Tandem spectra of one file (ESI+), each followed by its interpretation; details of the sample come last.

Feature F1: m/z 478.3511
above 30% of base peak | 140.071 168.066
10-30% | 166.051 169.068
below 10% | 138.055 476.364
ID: Tentative composition C28H48NO5+. Estimated probability 0.53. RT = 8.1 min.
Annotated peaks: 138.055 = C7H8NO2+ | 140.071 = C7H10NO2+ | 168.066 = C8H10NO3+
Structure candidates for C28H47NO5 [M+H]+, most likely first: [(Z)-octadec-9-enyl] N-(2,4,6-trimethoxyphenyl)carbamate, CCCCCCCCC=CCCCCCCCCOC(=O)Nc1c(OC)cc(OC)cc1OC: 0.25 | something else: 0.75

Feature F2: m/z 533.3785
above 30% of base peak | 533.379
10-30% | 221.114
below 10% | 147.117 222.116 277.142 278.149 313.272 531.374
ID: Ranked ion formulas (unconfirmed): C27H53N2O8+, score 0.10. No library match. RT = 8.4 min

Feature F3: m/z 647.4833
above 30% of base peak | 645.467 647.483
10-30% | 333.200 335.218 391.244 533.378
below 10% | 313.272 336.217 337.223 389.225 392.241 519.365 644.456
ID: Tentative composition C37H68NaO7+. RT = 8.8 min

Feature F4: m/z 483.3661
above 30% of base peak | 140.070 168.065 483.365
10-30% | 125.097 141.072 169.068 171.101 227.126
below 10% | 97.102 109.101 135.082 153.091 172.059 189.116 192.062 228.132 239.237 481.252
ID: By mass alone: 125.097 C8H13O+, 109.101 C8H13+, 97.102 C7H13+. No confident formula. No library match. RT = 7.9 min

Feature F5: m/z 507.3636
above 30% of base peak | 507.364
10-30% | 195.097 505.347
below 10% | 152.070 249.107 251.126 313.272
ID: Ranked ion formulas (unconfirmed): C25H51N2O8+, score 0.30. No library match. RT = 8.3 min

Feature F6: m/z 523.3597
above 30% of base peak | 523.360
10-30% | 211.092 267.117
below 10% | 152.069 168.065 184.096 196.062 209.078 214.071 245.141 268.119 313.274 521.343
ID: The ion is C28H52NaO7+. This scan alone may not settle the call. RT = 7.8 min

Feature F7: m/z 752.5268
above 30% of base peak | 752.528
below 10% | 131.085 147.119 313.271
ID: Tentative composition C40H75NNaO10+. Another ion of the same compound would help confirm this. RT = 7.5 min

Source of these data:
Organism or sample type: Solanum lycopersicum
Mass spectrometer: maXis
Material: dead petiole
Method: maXis QTOF, C18, positive mode
Title: 3D Nightshade MaXis
Tags: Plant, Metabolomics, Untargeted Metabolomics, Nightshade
